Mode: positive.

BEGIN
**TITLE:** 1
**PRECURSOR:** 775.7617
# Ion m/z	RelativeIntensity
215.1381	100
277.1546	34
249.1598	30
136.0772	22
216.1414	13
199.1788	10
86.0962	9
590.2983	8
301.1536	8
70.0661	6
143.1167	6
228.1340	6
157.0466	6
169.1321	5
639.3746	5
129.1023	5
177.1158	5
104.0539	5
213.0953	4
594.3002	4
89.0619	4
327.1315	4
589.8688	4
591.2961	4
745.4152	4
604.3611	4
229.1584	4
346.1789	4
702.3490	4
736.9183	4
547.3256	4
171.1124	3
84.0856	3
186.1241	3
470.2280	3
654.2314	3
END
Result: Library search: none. No formula scored well. Fragments with one fitting formula: 86.0962 C5H12N+, 70.0661 C4H8N+. Eluted at 4.4 min.

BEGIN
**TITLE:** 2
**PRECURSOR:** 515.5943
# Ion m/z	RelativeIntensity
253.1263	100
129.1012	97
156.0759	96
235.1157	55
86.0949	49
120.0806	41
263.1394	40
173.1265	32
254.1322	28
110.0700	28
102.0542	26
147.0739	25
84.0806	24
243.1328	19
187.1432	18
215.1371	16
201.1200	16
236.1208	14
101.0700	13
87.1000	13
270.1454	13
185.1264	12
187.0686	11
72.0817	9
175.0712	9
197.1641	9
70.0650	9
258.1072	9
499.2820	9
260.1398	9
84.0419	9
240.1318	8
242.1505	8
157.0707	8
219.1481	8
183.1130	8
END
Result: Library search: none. No formula scored well. Fragments with one fitting formula: 120.0806 C8H10N+, 102.0542 C4H8NO2+, 101.0700 C4H9N2O+, 84.0806 C5H10N+, 72.0817 C4H10N+, 70.0650 C4H8N+. Commonly read as 120.0806 (phenylalanine immonium), 84.0806 (lysine or pipecolate immonium), though other structures fit. Eluted at 3.5 min.

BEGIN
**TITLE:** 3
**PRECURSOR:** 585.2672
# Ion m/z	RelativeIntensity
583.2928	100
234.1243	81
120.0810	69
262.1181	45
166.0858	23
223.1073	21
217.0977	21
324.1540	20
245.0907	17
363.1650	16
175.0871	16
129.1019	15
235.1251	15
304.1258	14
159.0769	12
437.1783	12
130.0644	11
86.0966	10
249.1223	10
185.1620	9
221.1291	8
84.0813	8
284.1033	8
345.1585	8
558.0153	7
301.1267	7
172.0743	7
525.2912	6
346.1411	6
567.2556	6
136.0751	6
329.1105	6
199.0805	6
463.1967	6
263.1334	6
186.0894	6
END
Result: Best ion formula, uncertain: C28H37N6O8+. Eluted at 3.4 min.
Annotated peaks: m/z 84.0813 C5H10N+; m/z 86.0966 C5H12N+; m/z 120.0810 C8H10N+; m/z 129.1019 C6H13N2O+; m/z 130.0644 C9H8N+; m/z 136.0751 C8H10NO+; m/z 159.0769 C6H11N2O3+; m/z 166.0858 C9H12NO2+; m/z 175.0871 C10H11N2O+; m/z 199.0805 C6H15O7+; m/z 217.0977 C12H13N2O2+; m/z 221.1291 C12H17N2O2+; m/z 223.1073 C11H15N2O3+; m/z 234.1243 C12H16N3O2+; m/z 245.0907 C13H13N2O3+; m/z 249.1223 C13H17N2O3+; m/z 262.1181 C13H16N3O3+; m/z 263.1334 C9H19N4O5+; m/z 284.1033 C15H14N3O3+; m/z 304.1258 C10H18N5O6+; m/z 324.1540 C15H22N3O5+; m/z 345.1585 C22H21N2O2+; m/z 363.1650 C17H23N4O5+; m/z 463.1967 C25H27N4O5+; m/z 567.2556 C28H35N6O7+ loss of H2O

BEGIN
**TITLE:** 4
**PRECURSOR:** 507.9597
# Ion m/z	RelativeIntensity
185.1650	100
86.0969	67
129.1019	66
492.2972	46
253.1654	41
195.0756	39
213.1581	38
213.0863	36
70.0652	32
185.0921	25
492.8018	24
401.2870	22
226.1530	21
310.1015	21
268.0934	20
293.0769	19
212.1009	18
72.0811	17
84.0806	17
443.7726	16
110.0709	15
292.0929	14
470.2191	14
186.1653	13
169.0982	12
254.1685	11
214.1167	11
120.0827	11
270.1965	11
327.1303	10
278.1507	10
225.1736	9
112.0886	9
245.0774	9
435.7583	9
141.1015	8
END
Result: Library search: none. No formula scored well. Fragments with one fitting formula: 86.0969 C5H12N+, 84.0806 C5H10N+, 72.0811 C4H10N+, 70.0652 C4H8N+. Commonly read as 86.0969 (leucine or isoleucine immonium), 84.0806 (lysine or pipecolate immonium), 70.0652 (proline immonium), though other structures fit. Eluted at 3.5 min.

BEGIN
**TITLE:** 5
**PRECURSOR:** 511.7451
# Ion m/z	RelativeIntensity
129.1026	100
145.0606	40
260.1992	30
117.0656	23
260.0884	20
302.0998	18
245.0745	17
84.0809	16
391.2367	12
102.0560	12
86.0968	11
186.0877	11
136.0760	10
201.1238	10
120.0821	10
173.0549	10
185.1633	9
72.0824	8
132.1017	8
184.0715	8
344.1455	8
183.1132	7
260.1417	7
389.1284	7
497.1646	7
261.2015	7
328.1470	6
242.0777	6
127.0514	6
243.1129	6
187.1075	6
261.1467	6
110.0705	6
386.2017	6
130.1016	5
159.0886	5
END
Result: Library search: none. No formula scored well. Fragments with one fitting formula: 173.0549 C6H9N2O4+, 129.1026 C6H13N2O+, 102.0560 C4H8NO2+, 86.0968 C5H12N+, 84.0809 C5H10N+. Commonly read as 84.0809 (lysine or pipecolate immonium), though other structures fit. Eluted at 3.1 min.

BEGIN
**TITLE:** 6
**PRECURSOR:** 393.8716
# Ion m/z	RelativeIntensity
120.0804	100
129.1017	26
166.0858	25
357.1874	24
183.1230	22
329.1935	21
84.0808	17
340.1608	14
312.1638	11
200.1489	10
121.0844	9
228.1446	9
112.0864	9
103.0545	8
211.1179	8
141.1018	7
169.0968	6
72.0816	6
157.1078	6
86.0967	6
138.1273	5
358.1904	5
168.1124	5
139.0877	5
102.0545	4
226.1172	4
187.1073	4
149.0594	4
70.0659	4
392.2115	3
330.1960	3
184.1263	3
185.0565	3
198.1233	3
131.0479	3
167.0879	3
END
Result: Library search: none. No formula scored well. Fragments with one fitting formula: 138.1273 C9H16N+, 120.0804 C8H10N+, 103.0545 C8H7+, 86.0967 C5H12N+, 84.0808 C5H10N+, 72.0816 C4H10N+. Commonly read as 120.0804 (phenylalanine immonium), 84.0808 (lysine or pipecolate immonium), though other structures fit. Eluted at 3.0 min.

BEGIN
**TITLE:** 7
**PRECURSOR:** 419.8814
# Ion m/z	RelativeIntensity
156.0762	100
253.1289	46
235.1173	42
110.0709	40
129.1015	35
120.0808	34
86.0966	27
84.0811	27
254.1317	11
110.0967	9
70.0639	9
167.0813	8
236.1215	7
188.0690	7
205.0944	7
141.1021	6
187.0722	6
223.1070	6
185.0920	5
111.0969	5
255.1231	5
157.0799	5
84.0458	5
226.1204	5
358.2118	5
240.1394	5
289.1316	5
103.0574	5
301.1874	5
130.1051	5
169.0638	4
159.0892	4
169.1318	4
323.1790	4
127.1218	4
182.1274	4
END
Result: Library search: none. No formula scored well. Fragments with one fitting formula: 120.0808 C8H10N+, 110.0967 C7H12N+, 86.0966 C5H12N+, 84.0811 C5H10N+, 70.0639 C4H8N+. Commonly read as 120.0808 (phenylalanine immonium), 86.0966 (leucine or isoleucine immonium), 84.0811 (lysine or pipecolate immonium), though other structures fit. Eluted at 3.2 min.

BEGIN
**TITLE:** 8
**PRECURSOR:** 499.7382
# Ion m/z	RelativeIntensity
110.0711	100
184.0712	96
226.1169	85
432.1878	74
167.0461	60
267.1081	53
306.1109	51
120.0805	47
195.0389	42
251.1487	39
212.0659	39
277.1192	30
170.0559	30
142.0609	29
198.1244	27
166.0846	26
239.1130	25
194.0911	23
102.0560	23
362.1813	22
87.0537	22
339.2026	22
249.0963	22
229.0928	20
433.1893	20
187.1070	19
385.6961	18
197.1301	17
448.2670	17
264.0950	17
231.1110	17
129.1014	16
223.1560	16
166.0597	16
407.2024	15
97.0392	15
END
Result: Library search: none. No formula scored well. Fragments with one fitting formula: 120.0805 C8H10N+, 102.0560 C4H8NO2+, 97.0392 C4H5N2O+. Commonly read as 120.0805 (phenylalanine immonium), though other structures fit. Eluted at 2.9 min.

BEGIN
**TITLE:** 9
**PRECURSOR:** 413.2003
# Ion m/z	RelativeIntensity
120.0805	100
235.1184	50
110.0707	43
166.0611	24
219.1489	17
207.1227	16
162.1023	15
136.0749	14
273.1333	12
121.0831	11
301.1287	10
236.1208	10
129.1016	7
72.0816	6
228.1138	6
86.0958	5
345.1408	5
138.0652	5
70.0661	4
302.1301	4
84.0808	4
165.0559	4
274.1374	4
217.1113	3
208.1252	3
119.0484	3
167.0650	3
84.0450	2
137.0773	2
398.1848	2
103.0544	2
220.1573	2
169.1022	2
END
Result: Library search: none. Tentative formulas, best first: C22H29N4O2S+ 0.15. Fragments with one fitting formula: 120.0805 C8H10N+, 86.0958 C5H12N+, 72.0816 C4H10N+. Commonly read as 120.0805 (phenylalanine immonium), though other structures fit. Eluted at 3.1 min.

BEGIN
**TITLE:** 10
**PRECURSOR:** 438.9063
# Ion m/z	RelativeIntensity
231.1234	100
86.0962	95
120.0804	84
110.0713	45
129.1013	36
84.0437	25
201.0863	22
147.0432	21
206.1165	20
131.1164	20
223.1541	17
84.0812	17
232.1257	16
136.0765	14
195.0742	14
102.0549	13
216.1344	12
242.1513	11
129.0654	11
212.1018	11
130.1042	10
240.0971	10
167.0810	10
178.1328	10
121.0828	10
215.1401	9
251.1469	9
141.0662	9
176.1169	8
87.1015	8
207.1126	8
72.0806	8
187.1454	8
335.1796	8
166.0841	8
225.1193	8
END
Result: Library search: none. No formula scored well. Fragments with one fitting formula: 136.0765 C8H10NO+, 120.0804 C8H10N+, 102.0549 C4H8NO2+, 86.0962 C5H12N+, 84.0812 C5H10N+, 72.0806 C4H10N+. Commonly read as 120.0804 (phenylalanine immonium), 86.0962 (leucine or isoleucine immonium), 84.0812 (lysine or pipecolate immonium), though other structures fit. Eluted at 3.2 min.

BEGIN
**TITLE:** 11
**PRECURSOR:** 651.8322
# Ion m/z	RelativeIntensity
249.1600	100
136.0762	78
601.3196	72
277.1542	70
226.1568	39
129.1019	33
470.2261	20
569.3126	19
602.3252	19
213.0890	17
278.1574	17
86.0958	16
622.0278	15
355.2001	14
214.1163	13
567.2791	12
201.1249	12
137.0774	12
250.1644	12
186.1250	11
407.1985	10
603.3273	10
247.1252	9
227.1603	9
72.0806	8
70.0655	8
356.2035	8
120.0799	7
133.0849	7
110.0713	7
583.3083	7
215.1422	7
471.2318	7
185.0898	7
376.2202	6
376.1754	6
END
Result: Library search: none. No formula scored well. Fragments with one fitting formula: 136.0762 C8H10NO+, 86.0958 C5H12N+, 72.0806 C4H10N+, 70.0655 C4H8N+. Commonly read as 136.0762 (tyrosine immonium), 86.0958 (leucine or isoleucine immonium), though other structures fit. Eluted at 3.4 min.

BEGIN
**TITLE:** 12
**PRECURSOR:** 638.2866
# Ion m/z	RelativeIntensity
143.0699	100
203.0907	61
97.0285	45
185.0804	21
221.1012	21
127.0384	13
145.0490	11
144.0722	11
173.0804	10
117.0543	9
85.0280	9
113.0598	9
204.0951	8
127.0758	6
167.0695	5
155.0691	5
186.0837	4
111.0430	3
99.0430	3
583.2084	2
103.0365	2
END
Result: Ion C24H48NO18+, likely [M+NH4]+ of C24H44O18; structure open. Eluted at 0.4 min.
Annotated peaks: m/z 85.0280 C4H5O2+; m/z 97.0285 C5H5O2+; m/z 113.0598 C6H9O2+; m/z 117.0543 C5H9O3+; m/z 127.0384 C6H7O3+; m/z 127.0758 C7H11O2+; m/z 143.0699 C7H11O3+; m/z 145.0490 C6H9O4+; m/z 155.0691 C8H11O3+; m/z 167.0695 C9H11O3+; m/z 173.0804 C8H13O4+; m/z 185.0804 C9H13O4+; m/z 203.0907 C9H15O5+; m/z 221.1012 C9H17O6+

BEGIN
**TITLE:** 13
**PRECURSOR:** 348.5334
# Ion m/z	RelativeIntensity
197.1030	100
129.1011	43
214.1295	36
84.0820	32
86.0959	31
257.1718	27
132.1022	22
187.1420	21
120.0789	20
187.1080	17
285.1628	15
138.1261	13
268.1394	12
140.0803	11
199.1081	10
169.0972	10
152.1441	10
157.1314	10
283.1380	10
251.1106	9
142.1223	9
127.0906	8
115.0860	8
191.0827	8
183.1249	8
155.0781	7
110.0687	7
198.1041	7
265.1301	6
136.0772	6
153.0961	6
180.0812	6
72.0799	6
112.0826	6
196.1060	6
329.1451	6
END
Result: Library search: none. No formula scored well. Fragments with one fitting formula: 115.0860 C5H11N2O+, 86.0959 C5H12N+, 72.0799 C4H10N+. Commonly read as 86.0959 (leucine or isoleucine immonium), though other structures fit. Eluted at 2.9 min.

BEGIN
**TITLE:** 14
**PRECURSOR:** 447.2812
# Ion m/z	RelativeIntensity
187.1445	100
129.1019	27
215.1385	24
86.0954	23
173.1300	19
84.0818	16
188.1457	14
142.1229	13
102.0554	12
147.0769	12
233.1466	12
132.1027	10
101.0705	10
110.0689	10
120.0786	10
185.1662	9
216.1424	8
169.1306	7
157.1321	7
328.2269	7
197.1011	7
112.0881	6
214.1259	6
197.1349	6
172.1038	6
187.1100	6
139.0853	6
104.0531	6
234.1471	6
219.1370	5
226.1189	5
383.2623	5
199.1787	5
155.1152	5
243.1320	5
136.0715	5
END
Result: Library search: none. No formula scored well. Fragments with one fitting formula: 132.1027 C6H14NO2+, 102.0554 C4H8NO2+, 101.0705 C4H9N2O+, 86.0954 C5H12N+, 84.0818 C5H10N+. Commonly read as 86.0954 (leucine or isoleucine immonium), 84.0818 (lysine or pipecolate immonium), though other structures fit. Eluted at 3.2 min.

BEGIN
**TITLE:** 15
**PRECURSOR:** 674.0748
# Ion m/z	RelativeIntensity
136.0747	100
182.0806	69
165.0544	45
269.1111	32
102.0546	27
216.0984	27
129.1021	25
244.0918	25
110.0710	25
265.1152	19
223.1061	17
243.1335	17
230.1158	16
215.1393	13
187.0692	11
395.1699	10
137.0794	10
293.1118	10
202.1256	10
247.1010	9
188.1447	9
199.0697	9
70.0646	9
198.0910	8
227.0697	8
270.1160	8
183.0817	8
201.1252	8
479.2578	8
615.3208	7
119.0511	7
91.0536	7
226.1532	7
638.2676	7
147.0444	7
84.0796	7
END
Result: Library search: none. No formula scored well. Fragments with one fitting formula: 102.0546 C4H8NO2+, 91.0536 C7H7+, 84.0796 C5H10N+, 70.0646 C4H8N+. Eluted at 3.3 min.

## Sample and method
Organism or sample type: Homo sapiens
MS platform: maXis
Preparation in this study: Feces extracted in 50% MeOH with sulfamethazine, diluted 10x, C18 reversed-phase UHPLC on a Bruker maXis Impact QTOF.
Material: feces
Extract: 50% methanol
Treatment: with buffer
Method: C18 RP-UHPLC, Bruker maXis Impact
Clinical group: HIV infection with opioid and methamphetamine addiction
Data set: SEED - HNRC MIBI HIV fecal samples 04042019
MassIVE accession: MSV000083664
